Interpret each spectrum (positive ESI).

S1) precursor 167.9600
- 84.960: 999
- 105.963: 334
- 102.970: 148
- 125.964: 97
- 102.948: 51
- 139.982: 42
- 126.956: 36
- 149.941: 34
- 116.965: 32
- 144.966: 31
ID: Reads as inorganic or metal-containing ion. (p = 0.80). RT 0.3 min.

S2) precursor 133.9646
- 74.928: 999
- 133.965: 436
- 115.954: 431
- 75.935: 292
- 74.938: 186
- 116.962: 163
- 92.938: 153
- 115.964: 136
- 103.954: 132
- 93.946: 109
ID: Reads as inorganic or metal-containing ion. (p = 0.65). RT 1.0 min.

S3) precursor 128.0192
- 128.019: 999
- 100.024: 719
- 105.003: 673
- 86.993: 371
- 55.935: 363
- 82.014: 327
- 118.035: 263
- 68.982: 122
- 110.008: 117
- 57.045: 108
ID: Probably not a sample metabolite as such: magnesium adduct ion, MgC3H6NO3+. (p = 0.73). RT 1.0 min.

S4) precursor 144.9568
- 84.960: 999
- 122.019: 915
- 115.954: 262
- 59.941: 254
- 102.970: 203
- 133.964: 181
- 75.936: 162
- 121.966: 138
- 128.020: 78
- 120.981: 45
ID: Reads as inorganic or metal-containing ion. (p = 0.80). RT 1.1 min.

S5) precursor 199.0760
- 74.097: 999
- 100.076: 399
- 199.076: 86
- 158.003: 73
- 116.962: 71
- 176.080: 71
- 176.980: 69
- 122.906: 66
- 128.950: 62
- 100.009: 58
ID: Not annotated. RT 1.9 min.

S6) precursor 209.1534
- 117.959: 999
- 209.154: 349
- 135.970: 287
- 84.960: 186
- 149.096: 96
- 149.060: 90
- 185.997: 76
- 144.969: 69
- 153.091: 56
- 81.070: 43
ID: Ion formula C13H21O2+; adduct and structure open. This scan alone may not settle the call. Some main peaks are unassigned, so the spectrum may be mixed. RT 2.2 min.

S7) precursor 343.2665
- 95.016: 999 [C2H7O2S+]
- 325.256: 411 [C20H37OS+ (H2O lost)]
- 95.086: 280 [C7H11+]
- 77.005: 241 [C2H5OS+]
- 81.070: 216 [C6H9+]
- 109.101: 127 [C8H13+]
- 67.055: 107 [C5H7+]
- 69.070: 101 [C5H9+]
- 97.101: 76 [C7H13+]
- 343.267: 74 [precursor]
ID: Likely formula C20H38O2S ([M+H]+, ion C20H39O2S+). (p = 0.74). RT 2.4 min.
Candidates for C20H38O2S [M+H]+, with the chance of each: CCCCCC=CCC=CCCCCCCCCS(=O)CCO (in silico): 0.18 | none of these: 0.82

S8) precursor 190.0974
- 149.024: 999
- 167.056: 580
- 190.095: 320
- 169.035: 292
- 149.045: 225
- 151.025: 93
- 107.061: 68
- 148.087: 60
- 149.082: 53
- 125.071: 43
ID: Reads as siloxane background ion. (p = 0.95). RT 2.7 min.

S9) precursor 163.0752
- 105.033: 999 [C7H5O+ (C3H6O lost)]
- 163.075: 225 [precursor]
- 113.964: 132
ID: Tentative composition C10H11O2+. Possibly formed in the source. (p = 0.75). RT 3.1 min.

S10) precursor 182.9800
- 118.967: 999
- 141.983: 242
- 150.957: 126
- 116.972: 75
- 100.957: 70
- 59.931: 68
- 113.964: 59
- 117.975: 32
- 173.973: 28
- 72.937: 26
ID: Reads as inorganic or metal-containing ion. (p = 0.80). RT 3.8 min.

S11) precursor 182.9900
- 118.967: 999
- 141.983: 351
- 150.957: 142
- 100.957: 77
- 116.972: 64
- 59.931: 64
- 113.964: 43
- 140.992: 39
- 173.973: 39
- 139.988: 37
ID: Reads as inorganic or metal-containing ion. (p = 0.80). RT 4.0 min.

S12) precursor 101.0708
- 59.061: 999 [C2H7N2+ (C2H2O lost)]
- 60.045: 118 [C2H6NO+ (C2H3N lost)]
- 101.071: 114 [precursor]
- 84.044: 67 [C4H6NO+ (NH3 lost)]
ID: Likely formula C4H8N2O ([M+H]+, ion C4H9N2O+). This scan alone may not settle the call. (p = 0.85). RT 5.8 min.

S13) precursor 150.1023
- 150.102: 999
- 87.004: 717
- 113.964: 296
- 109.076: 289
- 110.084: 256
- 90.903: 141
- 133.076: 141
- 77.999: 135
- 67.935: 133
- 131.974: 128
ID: Ion formula C8H12N3+; adduct and structure open. This scan alone may not settle the call. RT 6.0 min.

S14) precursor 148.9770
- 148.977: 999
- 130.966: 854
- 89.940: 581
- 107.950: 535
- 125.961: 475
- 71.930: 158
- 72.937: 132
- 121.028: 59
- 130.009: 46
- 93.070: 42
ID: Reads as inorganic or metal-containing ion. (p = 0.80). RT 8.2 min.

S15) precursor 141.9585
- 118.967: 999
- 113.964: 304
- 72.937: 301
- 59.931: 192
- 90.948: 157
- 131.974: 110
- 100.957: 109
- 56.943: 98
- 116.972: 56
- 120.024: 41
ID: Reads as inorganic or metal-containing ion. (p = 0.80). RT 10.2 min.

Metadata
MS platform: Q Exactive
Sample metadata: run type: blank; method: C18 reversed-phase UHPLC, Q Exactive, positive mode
Dataset: SEED - Rat Cecum
